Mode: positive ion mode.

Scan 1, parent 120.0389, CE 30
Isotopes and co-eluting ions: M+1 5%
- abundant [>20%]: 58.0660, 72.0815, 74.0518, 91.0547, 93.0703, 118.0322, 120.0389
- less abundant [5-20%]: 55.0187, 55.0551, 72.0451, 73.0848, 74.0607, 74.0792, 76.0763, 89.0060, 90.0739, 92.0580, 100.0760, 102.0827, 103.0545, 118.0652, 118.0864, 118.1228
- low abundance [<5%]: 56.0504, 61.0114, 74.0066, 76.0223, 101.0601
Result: No confident formula. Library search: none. tR 151 s.

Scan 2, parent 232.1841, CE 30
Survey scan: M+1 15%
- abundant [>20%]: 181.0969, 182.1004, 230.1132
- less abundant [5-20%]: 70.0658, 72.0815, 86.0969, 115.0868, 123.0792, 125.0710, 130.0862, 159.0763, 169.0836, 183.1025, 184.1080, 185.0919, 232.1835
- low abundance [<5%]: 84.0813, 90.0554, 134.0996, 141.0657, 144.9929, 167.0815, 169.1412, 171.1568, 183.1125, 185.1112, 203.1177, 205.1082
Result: Low-mass fragments fit 86.0969 C5H12N+, 72.0815 C4H10N+, 70.0658 C4H8N+. Possible markers: 86.0969 (leucine or isoleucine immonium), 70.0658 (proline immonium). No confident formula. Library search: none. tR 151 s.

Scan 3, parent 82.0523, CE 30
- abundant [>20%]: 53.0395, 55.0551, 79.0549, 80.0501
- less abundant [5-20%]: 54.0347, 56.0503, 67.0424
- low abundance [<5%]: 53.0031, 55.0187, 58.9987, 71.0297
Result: No confident formula. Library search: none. tR 152 s.

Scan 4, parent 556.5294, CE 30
- abundant [>20%]: 60.0453 [C2H6NO+], 69.0706 [C5H9+], 81.0705 [C6H9+], 83.0861 [C6H11+], 95.0860 [C7H11+], 254.2476 [C16H32NO+], 266.2840 [C18H36N+], 270.2788 [C17H36NO+], 284.2945 [C18H38NO+], 520.5084 [C34H66NO2+], 521.5107, 538.5185 [C34H68NO3+], 539.5219
- less abundant [5-20%]: 57.0708 [C4H9+], 67.0550 [C5H7+], 70.0660 [C4H8N+], 71.0863 [C5H11+], 97.1016 [C7H13+], 109.1015 [C8H13+], 111.1172 [C8H15+], 123.1168 [C9H15+], 212.0948, 251.1498, 252.2685 [C17H34N+], 267.2873, 285.2980, 299.2578 [C18H35O3+], 326.3049 [C20H40NO2+]
Result: Probably Cer 34:0;O3, C34H69NO4, as [M+H]+. tR 154 s.

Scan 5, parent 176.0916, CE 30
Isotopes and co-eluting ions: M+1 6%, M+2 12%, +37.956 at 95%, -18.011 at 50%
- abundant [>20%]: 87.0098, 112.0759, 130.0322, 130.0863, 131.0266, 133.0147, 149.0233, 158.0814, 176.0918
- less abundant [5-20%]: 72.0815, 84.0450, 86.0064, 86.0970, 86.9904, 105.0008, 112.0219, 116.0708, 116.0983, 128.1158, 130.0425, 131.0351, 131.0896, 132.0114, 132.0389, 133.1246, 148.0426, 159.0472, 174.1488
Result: Ion C7H14NO4+, likely [M+H]+ of C7H13NO4; structure open. tR 155 s.

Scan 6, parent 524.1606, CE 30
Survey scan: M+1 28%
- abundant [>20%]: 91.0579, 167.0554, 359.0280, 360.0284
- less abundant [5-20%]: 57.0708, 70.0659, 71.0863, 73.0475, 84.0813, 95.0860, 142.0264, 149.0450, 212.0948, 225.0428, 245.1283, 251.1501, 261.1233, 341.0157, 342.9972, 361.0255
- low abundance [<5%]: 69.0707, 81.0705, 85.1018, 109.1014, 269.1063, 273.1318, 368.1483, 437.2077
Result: Reads as siloxane background ion. tR 155 s.

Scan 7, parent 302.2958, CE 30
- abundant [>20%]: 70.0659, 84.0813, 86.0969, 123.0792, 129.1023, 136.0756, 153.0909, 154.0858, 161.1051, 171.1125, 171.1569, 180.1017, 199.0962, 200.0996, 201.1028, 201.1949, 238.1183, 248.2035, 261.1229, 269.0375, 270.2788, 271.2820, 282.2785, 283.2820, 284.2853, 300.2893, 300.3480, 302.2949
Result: Low-mass fragments fit 86.0969 C5H12N+, 84.0813 C5H10N+. Possible markers: 86.0969 (leucine or isoleucine immonium), 84.0813 (lysine or pipecolate immonium). No confident formula. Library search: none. The spectrum may be mixed. tR 157 s.

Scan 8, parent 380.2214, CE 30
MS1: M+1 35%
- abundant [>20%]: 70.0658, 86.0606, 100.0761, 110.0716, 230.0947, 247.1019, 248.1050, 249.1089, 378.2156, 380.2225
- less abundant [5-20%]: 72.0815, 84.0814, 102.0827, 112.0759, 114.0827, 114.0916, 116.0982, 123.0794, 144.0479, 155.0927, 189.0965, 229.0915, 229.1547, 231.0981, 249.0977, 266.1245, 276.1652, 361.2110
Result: Low-mass fragments fit 155.0927 C6H11N4O+, 114.0916 C6H12NO+, 112.0759 C6H10NO+, 110.0716 C5H8N3+, 100.0761 C5H10NO+, 86.0606 C4H8NO+, 84.0814 C5H10N+, 72.0815 C4H10N+, 70.0658 C4H8N+. Possible markers: 110.0716 (histidine immonium), 84.0814 (lysine or pipecolate immonium), 70.0658 (proline immonium). No confident formula. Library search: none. tR 157 s.

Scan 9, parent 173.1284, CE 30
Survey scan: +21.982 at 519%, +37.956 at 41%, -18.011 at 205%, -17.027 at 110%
- abundant [>20%]: 72.0815 [C4H10N+], 86.0969 [C5H12N+], 100.1124 [C6H14N+], 114.0915 [C6H12NO+], 126.0914 [C7H12NO+], 128.1071 [C7H14NO+], 171.0764, 171.1125, 173.1281 [C8H17N2O2+ (precursor)]
- less abundant [5-20%]: 70.0658 [C4H8N+], 86.0064, 98.0968 [C6H12N+], 101.0714 [C4H9N2O+], 116.0707 [C5H10NO2+], 125.0710 [C6H9N2O+], 125.1074 [C7H13N2+], 126.0549, 127.1230 [C7H15N2+], 128.0706 [C6H10NO2+], 129.1021 [C6H13N2O+], 131.1178 [C6H15N2O+], 132.1018 [C6H14NO2+], 156.0111, 156.0750, 156.1018 [C8H14NO2+], 156.1382, 157.0783, 171.1568
Result: Ion C8H17N2O2+, likely [M+H]+ of C8H16N2O2; structure open. tR 159 s.

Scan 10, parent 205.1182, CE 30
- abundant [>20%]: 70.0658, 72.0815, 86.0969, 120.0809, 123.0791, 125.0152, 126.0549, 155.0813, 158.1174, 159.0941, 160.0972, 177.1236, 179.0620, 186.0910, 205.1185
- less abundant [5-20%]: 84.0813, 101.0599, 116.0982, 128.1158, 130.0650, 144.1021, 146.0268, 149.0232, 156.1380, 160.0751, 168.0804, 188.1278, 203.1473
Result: Best ion formula, uncertain: C8H17N2O4+. Another ion of the same compound would help confirm this. The spectrum may be mixed. tR 159 s.

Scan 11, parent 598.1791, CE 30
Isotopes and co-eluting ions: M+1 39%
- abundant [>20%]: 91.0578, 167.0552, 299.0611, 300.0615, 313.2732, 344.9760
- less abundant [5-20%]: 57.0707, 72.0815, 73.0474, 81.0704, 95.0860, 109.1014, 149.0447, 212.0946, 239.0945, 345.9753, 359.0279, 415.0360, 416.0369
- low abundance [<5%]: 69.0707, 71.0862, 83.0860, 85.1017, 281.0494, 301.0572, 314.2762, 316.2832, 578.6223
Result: Reads as siloxane background ion. tR 160 s.

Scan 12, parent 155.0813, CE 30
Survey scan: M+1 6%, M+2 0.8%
- abundant [>20%]: 155.0813 [C7H11N2O2+ (precursor)]
- less abundant [5-20%]: 58.0660 [C3H8N+], 70.0659 [C4H8N+], 95.0608 [C5H7N2+], 127.0866 [C6H11N2O+]
- low abundance [<5%]: 72.0814 [C4H10N+], 82.0657 [C5H8N+], 84.0814 [C5H10N+], 85.0766 [C4H9N2+], 86.0969, 98.0604 [C5H8NO+], 99.0920 [C5H11N2+], 110.0601 [C6H8NO+], 111.0555 [C5H7N2O+], 112.0759 [C6H10NO+], 112.0871, 113.0712 [C5H9N2O+], 113.1075, 115.0867, 125.0709 [C6H9N2O+], 126.0915, 127.1230, 135.0917, 136.0756, 136.0868, 137.0708 [C7H9N2O+], 138.0934, 153.1021
Result: Ion C7H11N2O2+, likely [M+H]+ of C7H10N2O2; structure open. tR 160 s.
Ranked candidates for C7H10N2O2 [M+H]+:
Cyclo-prolylglycine, O=C1NCC(=O)N2CCCC12 (0.16)
not listed (0.84)

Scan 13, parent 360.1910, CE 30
- abundant [>20%]: 70.0658 [C4H8N+], 72.0815 [C4H10N+], 77.0707 [C2H9N2O+], 84.0813 [C5H10N+], 86.0969 [C5H12N+], 116.0708 [C5H10NO2+], 129.1022 [C6H13N2O+], 187.0898, 217.1332 [C13H17N2O+], 317.2000, 341.2363
- less abundant [5-20%]: 57.0708 [C4H9+], 71.0862 [C5H11+], 74.0971 [C4H12N+], 86.0605 [C4H8NO+], 89.1078 [C4H13N2+], 95.0859 [C7H11+], 100.0760 [C5H10NO+], 105.0702 [C8H9+], 109.1014 [C8H13+], 130.0863 [C6H12NO2+], 137.0595 [C8H9O2+], 147.1126 [C6H15N2O2+], 240.9652, 245.1288 [C14H17N2O2+], 260.1391 [C14H18N3O2+], 262.1397, 312.1700 [C18H22N3O2+]
Result: Best ion formula, uncertain: C19H26N3O4+. The call may need more than this one scan. tR 161 s.
Ranked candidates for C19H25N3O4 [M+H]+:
Pro-Pro-Phe, O=C(O)C(Cc1ccccc1)NC(=O)C1CCCN1C(=O)C1CCCN1 (0.45)
not listed (0.55)

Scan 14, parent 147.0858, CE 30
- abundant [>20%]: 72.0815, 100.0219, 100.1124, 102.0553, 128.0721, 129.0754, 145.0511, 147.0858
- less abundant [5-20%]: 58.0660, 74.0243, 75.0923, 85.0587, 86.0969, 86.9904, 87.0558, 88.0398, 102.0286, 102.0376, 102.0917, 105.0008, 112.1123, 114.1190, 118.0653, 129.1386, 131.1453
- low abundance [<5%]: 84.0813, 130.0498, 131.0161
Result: Neutral losses: H2O to 129.0754. No confident formula. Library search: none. The spectrum may be mixed. tR 162 s.

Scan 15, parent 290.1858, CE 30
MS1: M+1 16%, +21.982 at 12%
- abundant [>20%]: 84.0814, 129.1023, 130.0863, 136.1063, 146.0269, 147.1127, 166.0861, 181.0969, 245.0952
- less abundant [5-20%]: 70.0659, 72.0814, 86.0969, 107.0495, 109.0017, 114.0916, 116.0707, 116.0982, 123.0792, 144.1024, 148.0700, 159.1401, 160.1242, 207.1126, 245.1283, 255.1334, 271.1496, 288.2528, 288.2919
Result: Neutral losses: C2H7N to 245.1283. Low-mass fragments fit 144.1024 C7H14NO2+, 130.0863 C6H12NO2+, 129.1023 C6H13N2O+, 116.0707 C5H10NO2+, 114.0916 C6H12NO+, 107.0495 C7H7O+, 86.0969 C5H12N+, 84.0814 C5H10N+, 72.0814 C4H10N+. Possible markers: 84.0814 (lysine or pipecolate immonium). No confident formula. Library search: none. tR 162 s.

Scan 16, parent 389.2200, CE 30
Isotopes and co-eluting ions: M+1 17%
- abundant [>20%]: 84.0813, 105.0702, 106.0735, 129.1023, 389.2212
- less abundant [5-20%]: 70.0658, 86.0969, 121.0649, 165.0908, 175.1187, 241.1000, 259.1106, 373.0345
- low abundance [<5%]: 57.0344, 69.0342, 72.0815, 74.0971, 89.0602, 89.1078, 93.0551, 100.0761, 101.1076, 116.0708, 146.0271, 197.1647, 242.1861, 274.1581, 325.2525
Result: Low-mass fragments fit 129.1023 C6H13N2O+, 121.0649 C8H9O+, 105.0702 C8H9+, 86.0969 C5H12N+, 84.0813 C5H10N+, 70.0658 C4H8N+. Possible markers: 84.0813 (lysine or pipecolate immonium). Candidate ion formulas, none certain: C18H34N2O5P+ (score 0.10, explains 88%). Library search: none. tR 162 s.

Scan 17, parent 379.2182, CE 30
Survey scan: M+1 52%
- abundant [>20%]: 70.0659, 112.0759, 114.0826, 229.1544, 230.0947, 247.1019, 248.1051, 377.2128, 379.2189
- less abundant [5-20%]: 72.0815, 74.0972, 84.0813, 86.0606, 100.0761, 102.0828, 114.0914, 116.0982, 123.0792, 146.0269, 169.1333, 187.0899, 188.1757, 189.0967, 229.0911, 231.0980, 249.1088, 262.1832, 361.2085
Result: Neutral losses: H2O to 361.2085. Low-mass fragments fit 114.0914 C6H12NO+, 112.0759 C6H10NO+, 100.0761 C5H10NO+, 86.0606 C4H8NO+, 84.0813 C5H10N+, 74.0972 C4H12N+, 72.0815 C4H10N+, 70.0659 C4H8N+. Possible markers: 70.0659 (proline immonium). No confident formula. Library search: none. tR 165 s.

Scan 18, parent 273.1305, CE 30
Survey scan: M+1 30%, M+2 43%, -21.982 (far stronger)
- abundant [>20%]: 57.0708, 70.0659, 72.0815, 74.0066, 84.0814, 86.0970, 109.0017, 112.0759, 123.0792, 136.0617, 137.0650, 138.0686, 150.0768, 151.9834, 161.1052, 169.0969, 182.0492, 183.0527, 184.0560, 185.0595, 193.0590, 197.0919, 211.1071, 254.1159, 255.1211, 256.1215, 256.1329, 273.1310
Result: Neutral losses: H2O to 255.1211. Low-mass fragments fit 136.0617 C5H6N5+, 112.0759 C6H10NO+, 72.0815 C4H10N+, 70.0659 C4H8N+. Possible markers: 136.0617 (protonated adenine), 70.0659 (proline immonium). No confident formula. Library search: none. tR 165 s.

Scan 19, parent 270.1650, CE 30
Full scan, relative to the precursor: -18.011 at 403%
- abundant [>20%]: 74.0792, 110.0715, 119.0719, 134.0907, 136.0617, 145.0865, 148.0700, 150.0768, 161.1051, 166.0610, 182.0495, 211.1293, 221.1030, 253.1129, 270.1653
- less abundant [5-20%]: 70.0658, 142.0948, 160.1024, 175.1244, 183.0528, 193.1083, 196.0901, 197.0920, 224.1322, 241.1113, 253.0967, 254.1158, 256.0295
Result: Low-mass fragments fit 110.0715 C5H8N3+, 70.0658 C4H8N+. Possible markers: 110.0715 (histidine immonium). No confident formula. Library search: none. tR 166 s.

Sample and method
Organism: Mus musculus gut microbiota
Acquired on: Thermo Q Exactive Orbitrap
Study design: Fecal microbiota from mice were cultured anaerobically with 13C-labelled inulin or 13C-cellulose to trace fiber-derived metabolites. The design pairs each mouse sample across the two fibers, and the culture medium was analysed by stable isotope-resolved metabolomics.
Sample: dose: 4 g/L; treatment: 13C-inulin; material: culture medium of fecal microbiota; method: HILIC positive mode; time: 24 h
Data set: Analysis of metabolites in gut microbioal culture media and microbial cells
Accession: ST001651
